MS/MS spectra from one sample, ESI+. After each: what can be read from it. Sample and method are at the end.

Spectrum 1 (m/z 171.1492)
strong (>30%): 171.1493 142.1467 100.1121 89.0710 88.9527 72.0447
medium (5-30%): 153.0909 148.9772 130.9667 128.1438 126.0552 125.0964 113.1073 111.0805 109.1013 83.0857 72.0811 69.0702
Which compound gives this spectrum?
Ion C9H19N2O+, likely [M+H]+ of C9H18N2O; structure open. Confidence 0.82. tR 274 s.
Peaks: 171.1493 precursor; 128.1438 C8H18N+; 125.0964 C8H13O+; 113.1073 C6H13N2+; 111.0805 C7H11O+; 109.1013 C8H13+; 100.1121 C6H14N+; 89.0710 C3H9N2O+; 83.0857 C6H11+; 72.0811 C4H10N+; 72.0447 C3H6NO+; 69.0702 C5H9+

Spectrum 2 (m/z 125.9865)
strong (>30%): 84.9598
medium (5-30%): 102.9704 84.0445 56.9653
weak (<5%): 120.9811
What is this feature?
Likely calcium adduct ion: CaC3H4NO2+. Confidence 0.65. tR 274 s.

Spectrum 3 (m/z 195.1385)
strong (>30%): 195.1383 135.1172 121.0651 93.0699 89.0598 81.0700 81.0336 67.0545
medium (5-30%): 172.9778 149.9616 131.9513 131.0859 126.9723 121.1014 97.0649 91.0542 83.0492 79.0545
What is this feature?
Ion C12H19O2+, likely [M+H]+ of C12H18O2; structure open. Confidence 0.74. tR 274 s.
Peaks: 195.1383 precursor; 135.1172 C10H15+; 131.0859 C10H11+; 121.1014 C9H13+; 121.0651 C8H9O+; 97.0649 C6H9O+; 93.0699 C7H9+; 91.0542 C7H7+; 83.0492 C5H7O+; 81.0700 C6H9+; 81.0336 C5H5O+; 79.0545 C6H7+; 67.0545 C5H7+

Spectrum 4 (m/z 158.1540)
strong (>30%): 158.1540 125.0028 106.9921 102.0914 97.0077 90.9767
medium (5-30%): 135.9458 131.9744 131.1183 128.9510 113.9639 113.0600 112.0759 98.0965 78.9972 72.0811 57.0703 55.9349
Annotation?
Tentative composition C9H20NO+. Some main peaks are unassigned, so the spectrum may be mixed. tR 276 s.

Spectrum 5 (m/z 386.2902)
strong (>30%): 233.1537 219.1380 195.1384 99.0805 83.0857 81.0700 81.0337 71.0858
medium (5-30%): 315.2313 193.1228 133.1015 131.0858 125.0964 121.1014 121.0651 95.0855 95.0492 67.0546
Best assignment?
Ion C21H40NO5+, likely [M+NH4]+ of C21H36O5; structure open. Confidence 0.88. tR 279 s.
Peaks: 195.1384 C12H19O2+; 193.1228 C12H17O2+; 133.1015 C10H13+; 131.0858 C10H11+; 125.0964 C8H13O+; 121.1014 C9H13+; 121.0651 C8H9O+; 99.0805 C6H11O+; 95.0855 C7H11+; 95.0492 C6H7O+; 83.0857 C6H11+; 81.0700 C6H9+; 81.0337 C5H5O+; 71.0858 C5H11+; 67.0546 C5H7+

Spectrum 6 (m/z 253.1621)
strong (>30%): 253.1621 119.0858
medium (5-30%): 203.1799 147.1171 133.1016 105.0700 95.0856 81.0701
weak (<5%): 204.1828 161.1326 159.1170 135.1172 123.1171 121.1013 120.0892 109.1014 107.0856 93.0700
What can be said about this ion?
Tentative composition C15H25OS+. Confidence 0.85. tR 281 s.
Peaks: 253.1621 precursor; 203.1799 C15H23+; 161.1326 C12H17+; 159.1170 C12H15+; 147.1171 C11H15+; 135.1172 C10H15+; 133.1016 C10H13+; 123.1171 C9H15+; 121.1013 C9H13+; 119.0858 C9H11+; 109.1014 C8H13+; 107.0856 C8H11+; 105.0700 C8H9+; 95.0856 C7H11+; 93.0700 C7H9+; 81.0701 C6H9+

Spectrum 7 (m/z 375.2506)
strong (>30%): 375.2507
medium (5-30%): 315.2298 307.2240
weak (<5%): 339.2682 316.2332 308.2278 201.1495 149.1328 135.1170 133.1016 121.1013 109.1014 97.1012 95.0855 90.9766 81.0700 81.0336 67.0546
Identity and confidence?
Ion C21H36NaO4+, likely [M+Na]+ of C21H36O4; structure open. Confidence 0.71. tR 286 s.
Peaks: 375.2507 precursor; 315.2298 C19H32NaO2+; 307.2240 C17H32NaO3+; 201.1495 C11H21O3+; 149.1328 C11H17+; 135.1170 C10H15+; 133.1016 C10H13+; 121.1013 C9H13+; 109.1014 C8H13+; 97.1012 C7H13+; 95.0855 C7H11+; 81.0700 C6H9+; 81.0336 C5H5O+; 67.0546 C5H7+

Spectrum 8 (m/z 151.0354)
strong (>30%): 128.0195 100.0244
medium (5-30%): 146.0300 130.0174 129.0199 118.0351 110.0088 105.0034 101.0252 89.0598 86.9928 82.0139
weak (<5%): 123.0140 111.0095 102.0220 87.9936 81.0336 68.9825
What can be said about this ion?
Likely magnesium adduct ion: MgC5H7N2O2+. Confidence 0.79. tR 287 s.

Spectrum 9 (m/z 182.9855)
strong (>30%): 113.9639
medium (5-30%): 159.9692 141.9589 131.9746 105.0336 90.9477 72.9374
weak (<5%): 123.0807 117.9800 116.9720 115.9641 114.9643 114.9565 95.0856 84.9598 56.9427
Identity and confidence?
Reads as inorganic or metal-containing ion. Confidence 0.80. tR 291 s.

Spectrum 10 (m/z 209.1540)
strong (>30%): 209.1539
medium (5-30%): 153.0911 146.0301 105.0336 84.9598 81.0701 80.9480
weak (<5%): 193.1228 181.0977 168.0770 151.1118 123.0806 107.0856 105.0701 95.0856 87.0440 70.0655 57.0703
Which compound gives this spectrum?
Precursor loses C4H8 to 153.0911. Low-mass fragments fit 151.1118 C10H15O+, 123.0806 C8H11O+, 107.0856 C8H11+, 105.0701 C8H9+, 95.0856 C7H11+, 87.0440 C4H7O2+, 81.0701 C6H9+, 57.0703 C4H9+. No confident formula. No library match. tR 293 s.

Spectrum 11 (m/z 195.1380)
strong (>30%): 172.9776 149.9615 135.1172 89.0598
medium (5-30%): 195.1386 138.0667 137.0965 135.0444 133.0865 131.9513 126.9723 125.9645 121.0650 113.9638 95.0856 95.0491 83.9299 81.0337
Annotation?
Precursor loses C2H4O2 to 135.1172. Low-mass fragments fit 138.0667 C6H8N3O+, 137.0965 C9H13O+, 135.1172 C10H15+, 121.0650 C8H9O+, 95.0856 C7H11+, 95.0491 C6H7O+, 89.0598 C4H9O2+, 81.0337 C5H5O+. Commonly read as 89.0598 (polyethylene glycol unit), though other structures fit. No confident formula. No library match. tR 300 s.

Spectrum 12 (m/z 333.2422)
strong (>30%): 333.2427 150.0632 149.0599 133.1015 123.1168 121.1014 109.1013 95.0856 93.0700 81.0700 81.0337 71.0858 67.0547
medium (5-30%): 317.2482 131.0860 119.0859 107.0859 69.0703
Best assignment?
Tentative composition C21H33O3+. Confidence 0.78. tR 306 s.
Peaks: 333.2427 precursor; 149.0599 C9H9O2+; 133.1015 C10H13+; 131.0860 C10H11+; 123.1168 C9H15+; 121.1014 C9H13+; 119.0859 C9H11+; 109.1013 C8H13+; 107.0859 C8H11+; 95.0856 C7H11+; 93.0700 C7H9+; 81.0700 C6H9+; 81.0337 C5H5O+; 71.0858 C5H11+; 69.0703 C5H9+; 67.0547 C5H7+

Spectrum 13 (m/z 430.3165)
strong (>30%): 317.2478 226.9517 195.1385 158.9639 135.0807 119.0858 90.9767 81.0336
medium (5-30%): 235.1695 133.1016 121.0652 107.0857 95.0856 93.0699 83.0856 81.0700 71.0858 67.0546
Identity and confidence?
Tentative composition C23H44NO6+. Confidence 0.63. tR 306 s.
Peaks: 317.2478 C21H33O2+; 235.1695 C15H23O2+; 195.1385 C12H19O2+; 135.0807 C9H11O+; 133.1016 C10H13+; 121.0652 C8H9O+; 119.0858 C9H11+; 107.0857 C8H11+; 95.0856 C7H11+; 93.0699 C7H9+; 83.0856 C6H11+; 81.0700 C6H9+; 81.0336 C5H5O+; 71.0858 C5H11+; 67.0546 C5H7+

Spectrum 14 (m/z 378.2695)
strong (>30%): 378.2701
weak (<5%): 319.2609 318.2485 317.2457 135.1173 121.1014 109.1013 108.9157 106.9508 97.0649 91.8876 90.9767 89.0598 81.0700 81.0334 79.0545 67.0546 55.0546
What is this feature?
Tentative composition C21H38NaO4+. What was isolated is the M+1 isotope of that ion. Confidence 0.50. tR 307 s.

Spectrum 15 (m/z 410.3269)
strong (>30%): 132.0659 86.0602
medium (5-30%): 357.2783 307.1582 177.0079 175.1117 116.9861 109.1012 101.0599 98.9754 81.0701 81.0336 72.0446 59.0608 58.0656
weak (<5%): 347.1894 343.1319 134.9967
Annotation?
Ion C24H44NO4+, likely [M+H]+ of C24H43NO4; structure open. Confidence 0.74. tR 310 s.
Peaks: 357.2783 C24H37O2+; 175.1117 C12H15O+; 132.0659 C5H10NO3+; 109.1012 C8H13+; 101.0599 C5H9O2+; 86.0602 C4H8NO+; 81.0701 C6H9+; 81.0336 C5H5O+; 72.0446 C3H6NO+; 58.0656 C3H8N+

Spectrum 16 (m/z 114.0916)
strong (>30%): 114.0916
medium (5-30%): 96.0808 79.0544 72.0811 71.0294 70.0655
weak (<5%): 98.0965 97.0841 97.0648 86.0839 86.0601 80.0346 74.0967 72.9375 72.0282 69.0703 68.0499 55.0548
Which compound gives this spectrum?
Ion C6H12NO+, likely [M+H]+ of C6H11NO; structure open. Confidence 0.86. tR 311 s.
Peaks: 114.0916 precursor; 97.0648 C6H9O+; 96.0808 C6H10N+; 86.0601 C4H8NO+; 79.0544 C6H7+; 72.0811 C4H10N+; 70.0655 C4H8N+; 69.0703 C5H9+; 68.0499 C4H6N+; 55.0548 C4H7+
Candidates for C6H11NO [M+H]+, with the chance of each: 3-iminohexan-2-one, CCCC(=N)C(C)=O: 0.08; 2-Acetylpyrrolidine, CC(=O)C1CCCN1: 0.05; 5-iminohexan-2-one, CC(=N)CCC(C)=O: 0.03; other: 0.84

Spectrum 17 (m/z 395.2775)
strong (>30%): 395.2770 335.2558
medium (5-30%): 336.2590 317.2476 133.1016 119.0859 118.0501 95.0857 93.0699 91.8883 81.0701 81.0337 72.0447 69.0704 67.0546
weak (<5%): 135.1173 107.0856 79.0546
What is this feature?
Precursor loses C2H4O2 to 335.2558. Low-mass fragments fit 135.1173 C10H15+, 133.1016 C10H13+, 119.0859 C9H11+, 118.0501 C4H8NO3+, 107.0856 C8H11+, 95.0857 C7H11+, 93.0699 C7H9+, 81.0701 C6H9+, 81.0337 C5H5O+, 79.0546 C6H7+, 72.0447 C3H6NO+, 69.0704 C5H9+, 67.0546 C5H7+. No confident formula. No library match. tR 313 s.

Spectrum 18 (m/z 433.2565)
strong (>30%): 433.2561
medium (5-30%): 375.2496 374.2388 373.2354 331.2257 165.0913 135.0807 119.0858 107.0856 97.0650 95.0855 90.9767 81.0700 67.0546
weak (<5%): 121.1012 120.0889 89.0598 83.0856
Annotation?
Tentative composition C23H38NaO6+. Confidence 0.81. tR 314 s.
Peaks: 433.2561 precursor; 373.2354 C21H34NaO4+; 331.2257 C19H32NaO3+; 165.0913 C10H13O2+; 135.0807 C9H11O+; 121.1012 C9H13+; 119.0858 C9H11+; 107.0856 C8H11+; 97.0650 C6H9O+; 95.0855 C7H11+; 83.0856 C6H11+; 81.0700 C6H9+; 67.0546 C5H7+

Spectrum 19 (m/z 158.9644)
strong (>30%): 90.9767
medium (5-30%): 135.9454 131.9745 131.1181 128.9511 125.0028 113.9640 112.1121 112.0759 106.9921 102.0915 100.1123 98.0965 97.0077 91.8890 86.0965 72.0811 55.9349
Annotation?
Reads as inorganic or metal-containing ion. A better scan would help confirm this. Confidence 0.78. tR 314 s.

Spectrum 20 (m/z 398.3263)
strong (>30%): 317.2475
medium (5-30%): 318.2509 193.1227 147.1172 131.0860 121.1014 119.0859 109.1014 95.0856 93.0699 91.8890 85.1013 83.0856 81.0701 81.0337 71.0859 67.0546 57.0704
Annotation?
Tentative composition C23H44NO4+. Confidence 0.64. tR 317 s.
Peaks: 317.2475 C21H33O2+; 193.1227 C12H17O2+; 147.1172 C11H15+; 131.0860 C10H11+; 121.1014 C9H13+; 119.0859 C9H11+; 109.1014 C8H13+; 95.0856 C7H11+; 93.0699 C7H9+; 85.1013 C6H13+; 83.0856 C6H11+; 81.0701 C6H9+; 81.0337 C5H5O+; 71.0859 C5H11+; 67.0546 C5H7+; 57.0704 C4H9+

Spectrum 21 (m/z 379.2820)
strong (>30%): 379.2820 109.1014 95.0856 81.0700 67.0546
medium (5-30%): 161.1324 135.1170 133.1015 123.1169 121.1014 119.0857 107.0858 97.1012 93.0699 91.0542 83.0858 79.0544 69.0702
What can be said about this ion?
Low-mass fragments fit 161.1324 C12H17+, 135.1170 C10H15+, 133.1015 C10H13+, 123.1169 C9H15+, 121.1014 C9H13+, 119.0857 C9H11+, 109.1014 C8H13+, 107.0858 C8H11+, 97.1012 C7H13+, 95.0856 C7H11+, 93.0699 C7H9+, 91.0542 C7H7+, 83.0858 C6H11+, 81.0700 C6H9+, 79.0544 C6H7+, 69.0702 C5H9+, 67.0546 C5H7+. Commonly read as 91.0542 (benzyl or tropylium), though other structures fit. Candidate ion formulas, none certain: C21H40NaO4+ (score 0.14, explains 100%). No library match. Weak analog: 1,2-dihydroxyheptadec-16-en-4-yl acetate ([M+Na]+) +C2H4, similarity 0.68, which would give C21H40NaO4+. tR 318 s.

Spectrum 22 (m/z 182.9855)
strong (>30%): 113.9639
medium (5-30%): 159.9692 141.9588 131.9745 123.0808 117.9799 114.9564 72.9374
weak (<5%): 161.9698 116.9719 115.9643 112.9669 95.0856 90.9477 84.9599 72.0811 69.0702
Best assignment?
Reads as inorganic or metal-containing ion. Confidence 0.80. tR 318 s.

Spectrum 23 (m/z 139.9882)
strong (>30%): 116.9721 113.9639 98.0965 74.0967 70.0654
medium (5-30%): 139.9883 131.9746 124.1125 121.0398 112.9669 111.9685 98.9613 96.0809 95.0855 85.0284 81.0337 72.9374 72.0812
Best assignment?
Reads as inorganic or metal-containing ion. A better scan would help confirm this. Confidence 0.78. tR 319 s.

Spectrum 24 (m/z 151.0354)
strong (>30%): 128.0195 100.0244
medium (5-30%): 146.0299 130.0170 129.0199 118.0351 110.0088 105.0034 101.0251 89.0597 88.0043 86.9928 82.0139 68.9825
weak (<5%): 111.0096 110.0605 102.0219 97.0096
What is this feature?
Likely magnesium adduct ion: MgC5H7N2O2+. Confidence 0.79. tR 323 s.

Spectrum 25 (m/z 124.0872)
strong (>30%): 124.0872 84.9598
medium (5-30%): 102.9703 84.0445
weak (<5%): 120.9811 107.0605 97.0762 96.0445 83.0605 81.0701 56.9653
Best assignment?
Tentative composition C6H10N3+. The call may need more than this one scan. tR 324 s.
